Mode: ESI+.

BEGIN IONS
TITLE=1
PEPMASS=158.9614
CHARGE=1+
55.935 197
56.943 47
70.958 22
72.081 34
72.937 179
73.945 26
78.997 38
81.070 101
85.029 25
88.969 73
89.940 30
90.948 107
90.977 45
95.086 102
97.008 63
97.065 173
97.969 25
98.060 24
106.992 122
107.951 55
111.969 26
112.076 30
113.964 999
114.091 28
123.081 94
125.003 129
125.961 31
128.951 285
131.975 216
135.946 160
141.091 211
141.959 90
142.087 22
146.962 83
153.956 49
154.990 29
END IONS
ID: Reads as inorganic or metal-containing ion. tR 1.6 min.

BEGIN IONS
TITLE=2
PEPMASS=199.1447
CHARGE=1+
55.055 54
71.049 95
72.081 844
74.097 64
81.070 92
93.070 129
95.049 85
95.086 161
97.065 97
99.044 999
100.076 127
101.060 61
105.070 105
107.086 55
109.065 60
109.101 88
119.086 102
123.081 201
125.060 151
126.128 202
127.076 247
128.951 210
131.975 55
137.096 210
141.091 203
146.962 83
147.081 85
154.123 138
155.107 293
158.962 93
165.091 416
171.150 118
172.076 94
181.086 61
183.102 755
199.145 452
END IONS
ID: Ion formula probably C10H19N2O2+. This ion alone may not settle the call. tR 1.8 min.
Fragment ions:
199.145 precursor
171.150 C9H19N2O+
155.107 C9H15O2+
154.123 C9H16NO+
141.091 C8H13O2+
137.096 C9H13O+
127.076 C7H11O2+
126.128 C8H16N+
125.060 C7H9O2+
123.081 C8H11O+
119.086 C9H11+
109.101 C8H13+
109.065 C7H9O+
107.086 C8H11+
105.070 C8H9+
101.060 C5H9O2+
100.076 C5H10NO+
99.044 C5H7O2+
97.065 C6H9O+
95.086 C7H11+
95.049 C6H7O+
93.070 C7H9+
81.070 C6H9+
74.097 C4H12N+
72.081 C4H10N+
71.049 C4H7O+
55.055 C4H7+

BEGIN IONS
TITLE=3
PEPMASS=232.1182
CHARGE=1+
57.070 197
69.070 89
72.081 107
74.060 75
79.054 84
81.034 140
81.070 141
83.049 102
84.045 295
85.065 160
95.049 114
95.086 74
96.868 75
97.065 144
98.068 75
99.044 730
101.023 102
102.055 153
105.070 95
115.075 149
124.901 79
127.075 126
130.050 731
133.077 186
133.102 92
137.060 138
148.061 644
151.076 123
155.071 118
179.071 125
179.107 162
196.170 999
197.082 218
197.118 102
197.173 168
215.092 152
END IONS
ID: Ion formula probably C10H18NO5+. tR 1.8 min.
Fragment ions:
215.092 C10H15O5+
197.082 C10H13O4+
179.071 C10H11O3+
155.071 C8H11O3+
151.076 C9H11O2+
148.061 C5H10NO4+
137.060 C8H9O2+
130.050 C5H8NO3+
127.075 C7H11O2+
115.075 C6H11O2+
105.070 C8H9+
102.055 C4H8NO2+
101.023 C4H5O3+
99.044 C5H7O2+
97.065 C6H9O+
95.086 C7H11+
95.049 C6H7O+
85.065 C5H9O+
84.045 C4H6NO+
83.049 C5H7O+
81.070 C6H9+
81.034 C5H5O+
79.054 C6H7+
74.060 C3H8NO+
72.081 C4H10N+
69.070 C5H9+
57.070 C4H9+
Candidates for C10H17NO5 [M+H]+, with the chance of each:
CC(C)CC(=O)NC(CCC(=O)O)C(=O)O (0.12)
2-(2-methylbutanoylamino)pentanedioic acid, CCC(C)C(=O)NC(CCC(=O)O)C(=O)O (0.09)
Glu-C5:0, CCCCC(=O)NC(CCC(=O)O)C(=O)O (in silico) (0.05)
not listed (0.74)

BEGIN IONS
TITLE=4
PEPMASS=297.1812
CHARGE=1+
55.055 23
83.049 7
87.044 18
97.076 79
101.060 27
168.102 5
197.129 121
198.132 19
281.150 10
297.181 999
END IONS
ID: Ion formula probably C15H25N2O4+. tR 1.7 min.
Fragment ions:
297.181 precursor
281.150 C14H21N2O4+
197.129 C10H17N2O2+
168.102 C9H14NO2+
101.060 C5H9O2+
97.076 C5H9N2+
87.044 C4H7O2+
83.049 C5H7O+
55.055 C4H7+

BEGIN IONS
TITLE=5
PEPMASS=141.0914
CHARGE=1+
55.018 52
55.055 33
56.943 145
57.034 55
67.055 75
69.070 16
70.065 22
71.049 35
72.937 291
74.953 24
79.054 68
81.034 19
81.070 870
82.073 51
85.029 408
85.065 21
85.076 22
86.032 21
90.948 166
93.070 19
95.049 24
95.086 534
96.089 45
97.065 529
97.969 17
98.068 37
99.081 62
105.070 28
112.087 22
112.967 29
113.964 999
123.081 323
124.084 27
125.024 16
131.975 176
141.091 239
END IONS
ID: Ion formula C8H13O2+; adduct and structure open. tR 1.5 min.
Fragment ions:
141.091 precursor
123.081 C8H11O+
99.081 C6H11O+
97.065 C6H9O+
95.086 C7H11+
85.029 C4H5O2+
81.070 C6H9+
79.054 C6H7+
67.055 C5H7+
57.034 C3H5O+
55.018 C3H3O+

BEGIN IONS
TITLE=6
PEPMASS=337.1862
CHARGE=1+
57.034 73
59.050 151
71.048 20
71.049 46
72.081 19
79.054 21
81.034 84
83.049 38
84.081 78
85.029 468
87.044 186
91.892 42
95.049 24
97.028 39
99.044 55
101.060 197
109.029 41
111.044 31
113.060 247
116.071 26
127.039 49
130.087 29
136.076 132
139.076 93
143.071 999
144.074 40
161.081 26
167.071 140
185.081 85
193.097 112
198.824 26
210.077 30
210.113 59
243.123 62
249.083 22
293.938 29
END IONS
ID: Candidate ion formulas, none certain: C15H29O8+, score 0.50. Top candidate: [M+H]+ of C15H28O8. Under C15H29O8+: main product ions: 243.123 C12H19O5+, 185.081 C9H13O4+, 167.071 C9H11O3+, 143.071 C7H11O3+, 139.076 C8H11O2+, 127.039 C6H7O3+, 113.060 C6H9O2+, 109.029 C6H5O2+, 101.060 C5H9O2+, 99.044 C5H7O2+, 87.044 C4H7O2+, 85.029 C4H5O2+, 81.034 C5H5O+, 71.049 C4H7O+, 59.050 C3H7O+, 57.034 C3H5O+. tR 1.6 min.

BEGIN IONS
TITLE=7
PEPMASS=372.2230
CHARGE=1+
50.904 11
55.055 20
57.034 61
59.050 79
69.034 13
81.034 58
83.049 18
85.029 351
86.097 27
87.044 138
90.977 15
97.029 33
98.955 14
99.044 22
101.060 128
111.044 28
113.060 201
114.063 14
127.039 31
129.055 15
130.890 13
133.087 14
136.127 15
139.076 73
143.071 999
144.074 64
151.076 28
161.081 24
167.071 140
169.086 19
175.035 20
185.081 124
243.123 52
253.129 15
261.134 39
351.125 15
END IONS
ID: Ion formula probably C15H34NO9+. tR 1.6 min.
Fragment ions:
243.123 C12H19O5+
185.081 C9H13O4+
167.071 C9H11O3+
143.071 C7H11O3+
139.076 C8H11O2+
113.060 C6H9O2+
101.060 C5H9O2+
87.044 C4H7O2+
85.029 C4H5O2+
81.034 C5H5O+
59.050 C3H7O+
57.034 C3H5O+
Candidates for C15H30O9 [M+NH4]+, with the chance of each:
CC(O)COCC1OC(O)C(OCC(C)O)C(OCC(C)O)C1O (0.14)
not listed (0.86)

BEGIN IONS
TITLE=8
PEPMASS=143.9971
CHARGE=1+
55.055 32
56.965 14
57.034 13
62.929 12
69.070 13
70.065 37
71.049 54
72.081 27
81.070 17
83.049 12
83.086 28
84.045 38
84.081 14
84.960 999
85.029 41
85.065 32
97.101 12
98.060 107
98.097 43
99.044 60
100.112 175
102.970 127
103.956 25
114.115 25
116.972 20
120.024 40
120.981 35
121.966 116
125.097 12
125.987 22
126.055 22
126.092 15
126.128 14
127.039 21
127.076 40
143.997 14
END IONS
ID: Not annotated. tR 1.6 min.

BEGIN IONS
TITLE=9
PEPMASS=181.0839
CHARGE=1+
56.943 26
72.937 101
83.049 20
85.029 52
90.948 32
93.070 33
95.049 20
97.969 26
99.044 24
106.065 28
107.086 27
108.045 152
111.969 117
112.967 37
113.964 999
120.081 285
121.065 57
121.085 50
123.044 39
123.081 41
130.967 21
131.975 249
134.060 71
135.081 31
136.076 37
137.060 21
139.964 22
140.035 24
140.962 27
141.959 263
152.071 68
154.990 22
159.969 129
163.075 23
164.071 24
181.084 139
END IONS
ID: By mass alone: 152.071 C8H10NO2+, 108.045 C6H6NO+, 85.029 C4H5O2+. tR 1.5 min.

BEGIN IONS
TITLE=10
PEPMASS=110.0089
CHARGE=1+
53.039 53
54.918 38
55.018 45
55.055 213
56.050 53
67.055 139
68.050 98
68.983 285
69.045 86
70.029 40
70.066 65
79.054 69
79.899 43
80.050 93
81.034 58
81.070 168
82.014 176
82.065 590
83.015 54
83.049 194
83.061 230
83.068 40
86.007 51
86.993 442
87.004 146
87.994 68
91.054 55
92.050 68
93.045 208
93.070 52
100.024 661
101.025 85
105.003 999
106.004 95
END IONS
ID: Likely magnesium adduct ion: MgC3H4NO2+. tR 1.7 min.

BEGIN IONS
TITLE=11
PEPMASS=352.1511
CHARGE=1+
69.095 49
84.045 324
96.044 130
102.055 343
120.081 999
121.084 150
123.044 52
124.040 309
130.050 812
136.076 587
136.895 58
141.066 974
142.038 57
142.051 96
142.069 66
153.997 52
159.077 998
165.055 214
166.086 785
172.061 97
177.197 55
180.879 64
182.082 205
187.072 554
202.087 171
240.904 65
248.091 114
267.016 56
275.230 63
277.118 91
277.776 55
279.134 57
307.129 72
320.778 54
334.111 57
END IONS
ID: Tentatively Gly-Glu-Phe, NCC(=O)NC(CCC(=O)O)C(=O)NC(Cc1ccccc1)C(=O)O or a related isomer (C16H21N3O6, [M+H]+). Likely class: Carboxylic acids and derivatives. tR 1.7 min.
Fragment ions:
307.129 C15H19N2O5+
279.134 C14H19N2O4+
277.118 C14H17N2O4+
248.091 C13H14NO4+
202.087 C12H12NO2+
187.072 C7H11N2O4+
182.082 C9H12NO3+
172.061 C7H10NO4+
166.086 C9H12NO2+
165.055 C9H9O3+
159.077 C6H11N2O3+
142.051 C6H8NO3+
141.066 C6H9N2O2+
136.076 C8H10NO+
130.050 C5H8NO3+
124.040 C6H6NO2+
123.044 C7H7O2+
120.081 C8H10N+
102.055 C4H8NO2+
96.044 C5H6NO+
84.045 C4H6NO+
Candidates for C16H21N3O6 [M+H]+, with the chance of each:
Gly-Glu-Phe, NCC(=O)NC(CCC(=O)O)C(=O)NC(Cc1ccccc1)C(=O)O (0.64)
Glu-Gly-Phe, NC(CCC(=O)O)C(=O)NCC(=O)NC(Cc1ccccc1)C(=O)O (0.04)
not listed (0.32)

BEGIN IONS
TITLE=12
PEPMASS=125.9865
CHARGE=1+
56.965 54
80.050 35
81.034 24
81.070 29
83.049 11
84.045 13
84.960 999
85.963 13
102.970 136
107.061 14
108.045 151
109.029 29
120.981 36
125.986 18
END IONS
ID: Likely calcium adduct ion: CaC3H4NO2+. tR 1.6 min.

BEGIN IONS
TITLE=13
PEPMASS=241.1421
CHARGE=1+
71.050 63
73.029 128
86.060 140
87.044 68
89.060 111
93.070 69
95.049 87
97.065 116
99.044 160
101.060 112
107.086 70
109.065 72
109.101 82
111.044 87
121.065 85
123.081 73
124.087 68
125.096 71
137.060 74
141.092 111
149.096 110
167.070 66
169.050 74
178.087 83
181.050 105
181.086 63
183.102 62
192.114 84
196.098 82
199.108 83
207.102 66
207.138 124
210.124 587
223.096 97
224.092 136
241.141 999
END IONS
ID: By mass alone: 149.096 C10H13O+, 141.092 C8H13O2+, 137.060 C8H9O2+, 125.096 C8H13O+, 123.081 C8H11O+, 121.065 C8H9O+, 111.044 C6H7O2+, 109.101 C8H13+, 109.065 C7H9O+, 107.086 C8H11+, 101.060 C5H9O2+, 99.044 C5H7O2+, 97.065 C6H9O+, 95.049 C6H7O+, 93.070 C7H9+, 89.060 C4H9O2+, 87.044 C4H7O2+, 73.029 C3H5O2+, 71.050 C4H7O+. Often a marker: 89.060 (polyethylene glycol unit); isomers are possible. tR 1.7 min.

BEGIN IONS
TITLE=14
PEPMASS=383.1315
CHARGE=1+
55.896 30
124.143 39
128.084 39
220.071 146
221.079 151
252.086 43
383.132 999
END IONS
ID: Ion formula probably C16H24NaO9+. tR 1.6 min.
Fragment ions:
383.132 precursor
221.079 C10H14NaO4+
220.071 C10H13NaO4+•

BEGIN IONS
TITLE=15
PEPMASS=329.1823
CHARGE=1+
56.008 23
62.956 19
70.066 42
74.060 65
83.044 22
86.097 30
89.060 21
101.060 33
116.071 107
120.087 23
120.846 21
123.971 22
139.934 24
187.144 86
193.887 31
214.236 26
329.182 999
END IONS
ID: Ion formula probably C14H25N4O5+. tR 1.8 min.
Fragment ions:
329.182 precursor
187.144 C9H19N2O2+
116.071 C5H10NO2+
101.060 C5H9O2+
89.060 C4H9O2+
86.097 C5H12N+
74.060 C3H8NO+
70.066 C4H8N+
Candidates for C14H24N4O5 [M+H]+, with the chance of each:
CC(N)C(=O)NC(C)C(=O)NC(C)C(=O)N1CCCC1C(=O)O (0.35)
not listed (0.65)

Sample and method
Source: Homo sapiens
Instrument: Q Exactive
Study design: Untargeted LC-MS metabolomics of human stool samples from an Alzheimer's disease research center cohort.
Sample: material: stool
Data set: U19 Stanford ADRC Samples
MassIVE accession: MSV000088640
